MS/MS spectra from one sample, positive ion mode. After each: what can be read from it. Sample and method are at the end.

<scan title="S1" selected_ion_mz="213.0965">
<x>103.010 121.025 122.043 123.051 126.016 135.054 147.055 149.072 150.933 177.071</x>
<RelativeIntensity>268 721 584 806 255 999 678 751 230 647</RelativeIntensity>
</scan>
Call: No confident formula. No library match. Retention 0.9 min.

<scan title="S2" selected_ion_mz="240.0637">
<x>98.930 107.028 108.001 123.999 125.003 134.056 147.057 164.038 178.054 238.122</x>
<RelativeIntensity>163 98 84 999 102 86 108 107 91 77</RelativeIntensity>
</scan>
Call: Ranked ion formulas (unconfirmed): C7H15NO6P+ (46% of fragment height). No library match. Retention 2.4 min.

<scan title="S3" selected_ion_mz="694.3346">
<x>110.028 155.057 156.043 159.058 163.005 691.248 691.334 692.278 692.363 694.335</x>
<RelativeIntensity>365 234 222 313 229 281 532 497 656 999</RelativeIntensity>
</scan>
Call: No confident formula. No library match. Retention 3.0 min.

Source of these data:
Source: Paenibacillus peoriae
Instrument: impact HD
Extract: 50% methanol in water
Material: ground coffee culture extract
Time: day 2
Title: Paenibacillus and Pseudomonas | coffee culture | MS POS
Keywords: Coffee, Microbial culture
